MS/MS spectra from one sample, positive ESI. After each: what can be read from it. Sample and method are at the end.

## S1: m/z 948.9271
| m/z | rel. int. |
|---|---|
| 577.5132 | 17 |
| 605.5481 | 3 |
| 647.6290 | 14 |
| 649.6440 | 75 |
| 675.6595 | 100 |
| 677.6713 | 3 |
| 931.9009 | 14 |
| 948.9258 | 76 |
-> Neutral losses: NH3 to 931.9009. Observed at 12.2 min.

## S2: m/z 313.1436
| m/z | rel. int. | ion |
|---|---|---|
| 59.0631 | 10 |  |
| 62.9836 | 4 |  |
| 91.0547 | 95 | C7H7+ |
| 105.0304 | 12 |  |
| 149.0233 | 100 | C8H5O3+ |
| 187.0321 | 4 |  |
| 193.0044 | 5 |  |
| 205.0846 | 28 |  |
| 226.9888 | 7 |  |
| 239.0707 | 5 | C15H11O3+ (C4H10O lost) |
| 253.0201 | 4 |  |
| 267.0933 | 4 |  |
| 269.0356 | 18 |  |
| 271.9428 | 5 |  |
| 295.0833 | 7 |  |
| 295.2073 | 8 |  |
| 296.1461 | 4 |  |
| 296.1958 | 6 |  |
-> Best ion formula, uncertain: C19H21O4+. This spectrum alone may not be enough to confirm it. Confidence 0.55. Observed at 17.5 min.
Structure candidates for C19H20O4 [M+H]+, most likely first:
- Benzyl butyl phthalate, CCCCOC(=O)c1ccccc1C(=O)OCc1ccccc1 47%
- other 53%

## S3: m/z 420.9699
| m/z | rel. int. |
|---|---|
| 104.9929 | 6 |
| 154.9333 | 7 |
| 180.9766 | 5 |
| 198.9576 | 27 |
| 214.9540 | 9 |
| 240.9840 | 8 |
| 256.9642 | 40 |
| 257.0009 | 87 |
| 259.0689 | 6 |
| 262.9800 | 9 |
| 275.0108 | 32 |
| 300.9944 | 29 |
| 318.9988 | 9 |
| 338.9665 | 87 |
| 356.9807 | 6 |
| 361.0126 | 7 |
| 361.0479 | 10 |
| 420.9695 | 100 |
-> Likely inorganic or metal-containing ion. Confidence 0.80. Observed at 17.8 min.

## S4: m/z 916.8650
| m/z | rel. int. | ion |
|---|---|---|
| 59.0630 | 6 |  |
| 369.3488 | 8 |  |
| 573.4897 | 14 |  |
| 575.5156 | 6 |  |
| 593.5825 | 11 |  |
| 601.5125 | 7 |  |
| 601.5338 | 6 |  |
| 612.8798 | 7 |  |
| 613.8768 | 6 |  |
| 617.5850 | 56 | C41H77O3+ |
| 619.5993 | 100 | C41H79O3+ |
| 621.6220 | 17 | C41H81O3+ |
| 643.6023 | 73 | C43H79O3+ |
| 645.6166 | 63 | C43H81O3+ |
| 647.6215 | 8 |  |
| 671.6086 | 8 |  |
| 899.8242 | 22 |  |
| 899.8556 | 14 |  |
-> Best ion formula, uncertain: C59H114NO5+. Observed at 11.4 min.

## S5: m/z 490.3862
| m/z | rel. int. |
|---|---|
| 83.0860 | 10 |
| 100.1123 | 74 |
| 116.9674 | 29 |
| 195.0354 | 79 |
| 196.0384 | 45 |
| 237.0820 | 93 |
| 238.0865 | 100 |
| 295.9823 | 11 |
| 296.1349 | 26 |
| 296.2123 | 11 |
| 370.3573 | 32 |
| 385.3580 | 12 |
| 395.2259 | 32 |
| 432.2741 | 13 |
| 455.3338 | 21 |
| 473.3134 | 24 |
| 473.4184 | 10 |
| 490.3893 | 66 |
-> Small ions: 100.1123 C6H14N+, 83.0860 C6H11+. Observed at 11.3 min.

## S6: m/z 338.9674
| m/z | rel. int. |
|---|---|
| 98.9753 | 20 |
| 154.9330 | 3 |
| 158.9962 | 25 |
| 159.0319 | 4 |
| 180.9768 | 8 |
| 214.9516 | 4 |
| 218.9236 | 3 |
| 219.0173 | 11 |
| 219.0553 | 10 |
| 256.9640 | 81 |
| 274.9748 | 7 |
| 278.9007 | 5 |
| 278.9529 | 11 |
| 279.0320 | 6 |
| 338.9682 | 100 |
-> Likely inorganic or metal-containing ion. Confidence 0.80. Observed at 17.8 min.

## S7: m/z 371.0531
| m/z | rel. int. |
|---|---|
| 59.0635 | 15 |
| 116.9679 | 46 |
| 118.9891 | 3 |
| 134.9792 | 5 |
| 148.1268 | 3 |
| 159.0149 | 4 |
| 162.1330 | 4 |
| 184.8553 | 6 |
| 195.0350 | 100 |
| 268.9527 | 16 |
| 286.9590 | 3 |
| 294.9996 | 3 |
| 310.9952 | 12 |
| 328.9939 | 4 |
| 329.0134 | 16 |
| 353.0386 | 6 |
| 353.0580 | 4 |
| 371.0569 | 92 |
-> Likely metal adduct ion. Confidence 0.78. Observed at 11.5 min.

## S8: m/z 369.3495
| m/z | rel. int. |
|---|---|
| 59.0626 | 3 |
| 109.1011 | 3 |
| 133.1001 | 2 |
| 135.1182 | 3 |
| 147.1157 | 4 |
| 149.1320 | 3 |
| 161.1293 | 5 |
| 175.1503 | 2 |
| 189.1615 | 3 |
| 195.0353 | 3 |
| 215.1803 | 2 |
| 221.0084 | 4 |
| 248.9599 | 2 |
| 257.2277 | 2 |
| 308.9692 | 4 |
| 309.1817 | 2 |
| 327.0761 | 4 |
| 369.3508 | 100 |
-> Best ion formula, uncertain: C27H45+. Observed at 13.0 min.

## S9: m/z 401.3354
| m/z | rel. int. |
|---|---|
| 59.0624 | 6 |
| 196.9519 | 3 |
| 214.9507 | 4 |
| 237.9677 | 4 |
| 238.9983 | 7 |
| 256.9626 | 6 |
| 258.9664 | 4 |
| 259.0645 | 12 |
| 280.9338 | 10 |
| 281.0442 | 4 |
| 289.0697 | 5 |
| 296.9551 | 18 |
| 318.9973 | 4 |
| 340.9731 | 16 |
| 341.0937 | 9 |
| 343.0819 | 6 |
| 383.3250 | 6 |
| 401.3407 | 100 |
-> Neutral losses: H2O to 383.3250. Observed at 17.5 min.

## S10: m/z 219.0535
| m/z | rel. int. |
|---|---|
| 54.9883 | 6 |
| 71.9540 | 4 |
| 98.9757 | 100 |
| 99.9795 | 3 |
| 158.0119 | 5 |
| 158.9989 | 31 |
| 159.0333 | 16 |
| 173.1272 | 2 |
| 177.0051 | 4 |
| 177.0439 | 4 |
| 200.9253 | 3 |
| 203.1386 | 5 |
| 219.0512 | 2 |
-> Likely metal adduct ion. Confidence 0.60. Observed at 11.5 min.

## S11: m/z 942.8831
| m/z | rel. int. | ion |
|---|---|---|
| 369.3522 | 9 | C27H45+ |
| 573.4813 | 4 |  |
| 575.5101 | 4 |  |
| 577.5131 | 2 |  |
| 599.4982 | 12 |  |
| 601.5185 | 7 | C39H69O4+ |
| 619.6087 | 8 |  |
| 643.5994 | 44 | C43H79O3+ |
| 645.6150 | 100 | C43H81O3+ |
| 647.6293 | 26 |  |
| 647.6746 | 3 |  |
| 669.6133 | 33 |  |
| 671.6282 | 14 |  |
| 925.8527 | 44 |  |
| 939.8027 | 4 |  |
| 939.8330 | 2 |  |
-> Best ion formula, uncertain: C61H116NO5+. Observed at 11.4 min.

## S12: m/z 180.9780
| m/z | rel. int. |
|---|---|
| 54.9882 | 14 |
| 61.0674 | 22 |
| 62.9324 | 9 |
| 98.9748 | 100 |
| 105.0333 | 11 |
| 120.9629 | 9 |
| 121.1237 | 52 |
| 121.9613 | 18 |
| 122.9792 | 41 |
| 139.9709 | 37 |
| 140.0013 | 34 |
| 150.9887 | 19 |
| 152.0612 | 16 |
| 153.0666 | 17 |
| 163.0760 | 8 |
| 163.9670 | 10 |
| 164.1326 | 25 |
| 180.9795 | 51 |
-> Likely inorganic or metal-containing ion. Confidence 0.80. Observed at 11.3 min.

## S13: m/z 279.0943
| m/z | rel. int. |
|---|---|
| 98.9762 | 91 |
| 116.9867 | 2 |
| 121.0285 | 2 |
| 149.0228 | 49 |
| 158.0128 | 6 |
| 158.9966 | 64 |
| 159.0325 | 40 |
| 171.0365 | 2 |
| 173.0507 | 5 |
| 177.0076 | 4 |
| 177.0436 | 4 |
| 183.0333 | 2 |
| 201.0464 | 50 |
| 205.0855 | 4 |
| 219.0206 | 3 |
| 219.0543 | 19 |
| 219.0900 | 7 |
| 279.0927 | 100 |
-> Ion formula C18H16OP+; adduct and structure open. Much of the strong signal is not assigned to this ion. Observed at 11.6 min.

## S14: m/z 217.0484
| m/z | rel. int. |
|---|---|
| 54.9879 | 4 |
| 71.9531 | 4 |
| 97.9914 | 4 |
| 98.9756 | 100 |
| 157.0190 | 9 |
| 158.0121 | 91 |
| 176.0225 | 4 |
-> Candidate ion formulas, none certain: C7H10ClN4O2+ (score 0.32, explains 77%). Observed at 17.5 min.

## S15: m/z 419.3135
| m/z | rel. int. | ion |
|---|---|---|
| 57.0727 | 6 |  |
| 71.0866 | 14 | C5H11+ |
| 85.1018 | 8 | C6H13+ |
| 127.1482 | 10 | C9H19+ |
| 149.0230 | 68 | C8H5O3+ |
| 195.0374 | 23 |  |
| 217.0173 | 6 |  |
| 232.9733 | 5 |  |
| 237.0833 | 6 |  |
| 275.1630 | 17 | C17H23O3+ |
| 293.1754 | 9 | C17H25O4+ |
| 299.0180 | 6 |  |
| 314.9846 | 29 |  |
| 340.9428 | 6 |  |
| 358.9453 | 6 |  |
| 384.3292 | 11 |  |
| 402.3377 | 5 |  |
| 419.3153 | 100 | C26H43O4+ precursor |
-> [M+H]+ of C26H42O4; probably Diisononyl phthalate, CC(C)CCCCCCOC(=O)c1ccccc1C(=O)OCCCCCCC(C)C or a near isomer. Confidence 0.84. Observed at 11.6 min.
Structure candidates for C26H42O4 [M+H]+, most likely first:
- Diisononyl phthalate, CC(C)CCCCCCOC(=O)c1ccccc1C(=O)OCCCCCCC(C)C 26%
- Bis(3,5,5-trimethylhexyl) phthalate, CC(CCOC(=O)c1ccccc1C(=O)OCCC(C)CC(C)(C)C)CC(C)(C)C 7%
- Dinonyl phthalate, CCCCCCCCCOC(=O)c1ccccc1C(=O)OCCCCCCCCC 4%
- other 63%

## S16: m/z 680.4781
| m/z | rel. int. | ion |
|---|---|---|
| 439.2040 | 5 | C26H32O4P+ |
| 495.2634 | 24 | C30H40O4P+ |
| 551.3245 | 26 |  |
| 607.3894 | 33 | C38H56O4P+ (C4H11N lost) |
| 621.0353 | 2 |  |
| 663.4514 | 100 | C42H64O4P+ (NH3 lost) |
| 680.4783 | 14 | C42H67NO4P+ precursor |
-> [M+NH4]+ of C42H63O4P; probably Tris(2,4-di-tert-butylphenyl)phosphate, CC(C)(C)c1ccc(OP(=O)(Oc2ccc(C(C)(C)C)cc2C(C)(C)C)Oc2ccc(C(C)(C)C)cc2C(C)(C)C)c(C(C)(C)C)c1 or a near isomer. Confidence 0.78. Observed at 14.5 min.
Structure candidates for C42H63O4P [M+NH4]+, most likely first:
- Tris(2,4-di-tert-butylphenyl)phosphate, CC(C)(C)c1ccc(OP(=O)(Oc2ccc(C(C)(C)C)cc2C(C)(C)C)Oc2ccc(C(C)(C)C)cc2C(C)(C)C)c(C(C)(C)C)c1 36%
- tris(3,5-ditert-butylphenyl) phosphate, CC(C)(C)c1cc(OP(=O)(Oc2cc(C(C)(C)C)cc(C(C)(C)C)c2)Oc2cc(C(C)(C)C)cc(C(C)(C)C)c2)cc(C(C)(C)C)c1 4%
- other 60%

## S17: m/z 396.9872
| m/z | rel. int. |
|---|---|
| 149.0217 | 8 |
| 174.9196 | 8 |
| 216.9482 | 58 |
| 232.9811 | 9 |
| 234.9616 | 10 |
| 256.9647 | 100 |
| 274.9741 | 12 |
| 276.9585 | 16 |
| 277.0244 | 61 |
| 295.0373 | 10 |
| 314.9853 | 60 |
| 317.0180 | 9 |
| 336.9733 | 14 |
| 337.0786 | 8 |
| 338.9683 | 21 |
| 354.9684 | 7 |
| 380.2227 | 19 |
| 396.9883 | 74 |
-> Likely inorganic or metal-containing ion. Confidence 0.80. Observed at 17.8 min.

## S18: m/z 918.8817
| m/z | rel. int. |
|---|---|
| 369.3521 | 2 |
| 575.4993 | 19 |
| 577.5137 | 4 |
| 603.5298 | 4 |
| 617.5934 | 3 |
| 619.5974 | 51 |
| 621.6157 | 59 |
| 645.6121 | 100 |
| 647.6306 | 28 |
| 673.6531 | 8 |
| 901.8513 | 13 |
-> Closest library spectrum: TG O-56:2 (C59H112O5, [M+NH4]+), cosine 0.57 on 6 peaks; too weak to name it. Observed at 11.6 min.

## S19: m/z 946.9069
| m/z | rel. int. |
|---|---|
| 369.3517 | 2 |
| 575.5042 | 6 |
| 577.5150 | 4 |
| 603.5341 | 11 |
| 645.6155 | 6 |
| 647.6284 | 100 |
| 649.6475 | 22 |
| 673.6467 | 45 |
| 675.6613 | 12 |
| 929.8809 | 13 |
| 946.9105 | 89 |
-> Ion formula C61H120NO5+; adduct and structure open. Observed at 11.9 min.

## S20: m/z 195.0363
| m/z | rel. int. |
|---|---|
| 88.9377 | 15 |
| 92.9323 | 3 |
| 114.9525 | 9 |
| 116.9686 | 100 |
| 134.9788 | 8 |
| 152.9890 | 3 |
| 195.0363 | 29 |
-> Likely inorganic or metal-containing ion. Confidence 0.80. Observed at 11.5 min.

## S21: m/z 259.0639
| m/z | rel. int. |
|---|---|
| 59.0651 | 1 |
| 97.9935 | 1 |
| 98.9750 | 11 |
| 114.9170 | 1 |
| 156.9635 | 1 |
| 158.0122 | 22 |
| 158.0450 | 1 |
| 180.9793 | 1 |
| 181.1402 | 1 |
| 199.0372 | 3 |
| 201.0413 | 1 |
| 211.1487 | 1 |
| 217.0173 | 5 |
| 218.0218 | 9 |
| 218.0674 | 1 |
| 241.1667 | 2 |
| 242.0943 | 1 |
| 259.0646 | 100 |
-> Probably not a sample metabolite as such: iron adduct ion, FeC13H17NO+. Confidence 0.67. Observed at 11.3 min.

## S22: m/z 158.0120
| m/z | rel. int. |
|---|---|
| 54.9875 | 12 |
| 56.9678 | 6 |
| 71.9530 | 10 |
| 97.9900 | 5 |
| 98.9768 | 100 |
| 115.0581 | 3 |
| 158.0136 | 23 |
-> Likely inorganic or metal-containing ion. Confidence 0.80. Observed at 11.3 min.

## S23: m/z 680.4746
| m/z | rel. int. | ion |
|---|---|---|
| 439.2029 | 6 | C26H32O4P+ |
| 495.2637 | 25 | C30H40O4P+ |
| 551.3249 | 25 |  |
| 607.3881 | 34 | C38H56O4P+ (C4H11N lost) |
| 663.4502 | 100 | C42H64O4P+ (NH3 lost) |
| 680.4777 | 15 | C42H67NO4P+ precursor |
-> [M+NH4]+ of C42H63O4P; probably Tris(2,4-di-tert-butylphenyl)phosphate, CC(C)(C)c1ccc(OP(=O)(Oc2ccc(C(C)(C)C)cc2C(C)(C)C)Oc2ccc(C(C)(C)C)cc2C(C)(C)C)c(C(C)(C)C)c1 or a near isomer. Likely class: Organic phosphoric acids and derivatives. Confidence 0.78. Observed at 15.3 min.
Structure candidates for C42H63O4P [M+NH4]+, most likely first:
- Tris(2,4-di-tert-butylphenyl)phosphate, CC(C)(C)c1ccc(OP(=O)(Oc2ccc(C(C)(C)C)cc2C(C)(C)C)Oc2ccc(C(C)(C)C)cc2C(C)(C)C)c(C(C)(C)C)c1 36%
- tris(3,5-ditert-butylphenyl) phosphate, CC(C)(C)c1cc(OP(=O)(Oc2cc(C(C)(C)C)cc(C(C)(C)C)c2)Oc2cc(C(C)(C)C)cc(C(C)(C)C)c2)cc(C(C)(C)C)c1 4%
- other 60%

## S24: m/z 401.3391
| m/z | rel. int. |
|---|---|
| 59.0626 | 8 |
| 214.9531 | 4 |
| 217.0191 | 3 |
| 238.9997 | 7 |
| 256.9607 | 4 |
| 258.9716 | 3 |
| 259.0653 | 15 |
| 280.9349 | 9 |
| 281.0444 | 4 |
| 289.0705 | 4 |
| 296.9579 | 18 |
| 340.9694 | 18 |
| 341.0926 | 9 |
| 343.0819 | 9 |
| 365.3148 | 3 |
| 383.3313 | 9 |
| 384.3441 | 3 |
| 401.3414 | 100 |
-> Neutral losses: H2O to 383.3313. Observed at 16.1 min.

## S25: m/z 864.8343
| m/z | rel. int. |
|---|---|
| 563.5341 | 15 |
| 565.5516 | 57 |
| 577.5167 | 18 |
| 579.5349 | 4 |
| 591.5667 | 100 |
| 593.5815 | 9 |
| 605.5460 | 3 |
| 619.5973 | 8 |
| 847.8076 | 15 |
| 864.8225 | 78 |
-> Best ion formula, uncertain: C55H110NO5+. This scan alone may not settle the call. Observed at 11.3 min.

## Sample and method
Species: Homo sapiens
Treatment: electroconvulsive therapy
Clinical group: treatment-resistant depression
Material: blood plasma
Time: baseline before first ECT
Method: QTOF positive mode
Dataset: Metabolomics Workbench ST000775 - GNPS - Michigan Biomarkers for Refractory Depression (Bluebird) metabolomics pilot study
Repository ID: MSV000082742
